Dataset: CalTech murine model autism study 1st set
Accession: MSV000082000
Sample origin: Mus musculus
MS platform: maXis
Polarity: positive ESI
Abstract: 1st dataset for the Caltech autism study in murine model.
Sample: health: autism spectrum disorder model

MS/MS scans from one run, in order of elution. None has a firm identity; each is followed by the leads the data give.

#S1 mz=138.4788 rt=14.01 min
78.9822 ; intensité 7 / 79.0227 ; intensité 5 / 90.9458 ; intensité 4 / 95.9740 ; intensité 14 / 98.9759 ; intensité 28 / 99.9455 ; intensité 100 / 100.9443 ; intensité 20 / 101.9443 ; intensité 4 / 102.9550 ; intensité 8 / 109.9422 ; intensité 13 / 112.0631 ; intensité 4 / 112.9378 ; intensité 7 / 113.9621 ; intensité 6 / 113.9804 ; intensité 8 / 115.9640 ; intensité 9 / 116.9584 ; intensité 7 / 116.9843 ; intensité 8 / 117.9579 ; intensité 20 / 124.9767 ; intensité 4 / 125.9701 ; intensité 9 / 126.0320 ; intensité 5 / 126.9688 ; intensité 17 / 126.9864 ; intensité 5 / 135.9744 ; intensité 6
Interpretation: Reads as inorganic or metal-containing ion. A better scan would help confirm this. Estimated probability 0.74.

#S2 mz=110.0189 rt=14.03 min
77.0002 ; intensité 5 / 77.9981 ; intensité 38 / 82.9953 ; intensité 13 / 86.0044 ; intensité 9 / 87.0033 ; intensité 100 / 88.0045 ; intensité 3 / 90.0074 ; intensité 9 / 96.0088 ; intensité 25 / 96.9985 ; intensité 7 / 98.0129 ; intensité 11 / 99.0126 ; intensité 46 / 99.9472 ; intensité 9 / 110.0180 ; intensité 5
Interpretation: Reads as magnesium adduct ion (MgC2H7O2Na+). Estimated probability 0.81.

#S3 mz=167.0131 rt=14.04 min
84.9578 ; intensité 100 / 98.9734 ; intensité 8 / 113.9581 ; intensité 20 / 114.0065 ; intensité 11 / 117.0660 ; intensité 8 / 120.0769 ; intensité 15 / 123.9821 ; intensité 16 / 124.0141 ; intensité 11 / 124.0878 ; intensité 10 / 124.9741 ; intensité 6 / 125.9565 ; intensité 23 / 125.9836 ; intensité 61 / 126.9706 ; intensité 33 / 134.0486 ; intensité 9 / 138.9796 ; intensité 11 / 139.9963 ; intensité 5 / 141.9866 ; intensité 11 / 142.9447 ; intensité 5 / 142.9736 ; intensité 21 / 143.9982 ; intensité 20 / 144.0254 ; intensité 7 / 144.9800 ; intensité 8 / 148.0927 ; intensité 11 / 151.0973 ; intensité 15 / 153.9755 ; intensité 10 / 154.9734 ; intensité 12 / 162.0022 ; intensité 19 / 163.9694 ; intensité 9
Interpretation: Reads as inorganic or metal-containing ion. Estimated probability 0.65.

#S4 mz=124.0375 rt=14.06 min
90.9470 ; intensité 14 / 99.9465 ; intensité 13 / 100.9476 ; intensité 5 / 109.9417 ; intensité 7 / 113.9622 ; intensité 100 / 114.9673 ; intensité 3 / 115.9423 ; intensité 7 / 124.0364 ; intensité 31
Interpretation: Reads as inorganic or metal-containing ion. Estimated probability 0.80.

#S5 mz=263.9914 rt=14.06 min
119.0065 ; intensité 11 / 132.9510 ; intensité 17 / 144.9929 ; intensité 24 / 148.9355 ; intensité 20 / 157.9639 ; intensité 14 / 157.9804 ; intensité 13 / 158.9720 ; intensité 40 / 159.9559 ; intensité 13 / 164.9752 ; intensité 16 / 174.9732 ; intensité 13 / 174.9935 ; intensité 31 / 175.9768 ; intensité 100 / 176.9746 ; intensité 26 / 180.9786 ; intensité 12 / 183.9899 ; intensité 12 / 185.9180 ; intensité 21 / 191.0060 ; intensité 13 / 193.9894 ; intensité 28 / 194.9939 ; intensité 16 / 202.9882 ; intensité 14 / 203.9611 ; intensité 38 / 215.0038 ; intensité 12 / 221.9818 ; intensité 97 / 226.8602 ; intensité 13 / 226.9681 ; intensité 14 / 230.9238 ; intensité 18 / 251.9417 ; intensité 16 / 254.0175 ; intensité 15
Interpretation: Reads as inorganic or metal-containing ion. Estimated probability 0.65.

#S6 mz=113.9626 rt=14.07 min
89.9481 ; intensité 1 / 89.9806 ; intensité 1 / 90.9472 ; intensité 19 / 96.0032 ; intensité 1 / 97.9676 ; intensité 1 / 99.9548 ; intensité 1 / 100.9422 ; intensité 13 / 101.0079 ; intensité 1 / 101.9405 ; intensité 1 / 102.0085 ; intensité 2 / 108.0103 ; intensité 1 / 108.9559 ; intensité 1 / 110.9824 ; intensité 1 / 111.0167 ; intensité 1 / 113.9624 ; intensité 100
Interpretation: Reads as inorganic or metal-containing ion. Estimated probability 0.80.

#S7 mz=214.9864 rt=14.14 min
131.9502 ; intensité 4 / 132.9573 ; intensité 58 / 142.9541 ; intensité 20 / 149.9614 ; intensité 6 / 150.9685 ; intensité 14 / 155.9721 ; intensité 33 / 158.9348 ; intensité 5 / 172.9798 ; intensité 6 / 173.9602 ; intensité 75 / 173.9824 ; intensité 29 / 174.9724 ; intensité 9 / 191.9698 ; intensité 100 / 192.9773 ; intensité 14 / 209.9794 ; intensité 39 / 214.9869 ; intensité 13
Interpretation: Reads as inorganic or metal-containing ion. Estimated probability 0.80.

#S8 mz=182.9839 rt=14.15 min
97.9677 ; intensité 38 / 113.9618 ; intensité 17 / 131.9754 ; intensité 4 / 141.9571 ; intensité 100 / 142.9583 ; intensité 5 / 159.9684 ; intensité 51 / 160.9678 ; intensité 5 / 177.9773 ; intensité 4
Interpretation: Reads as inorganic or metal-containing ion. Estimated probability 0.80.
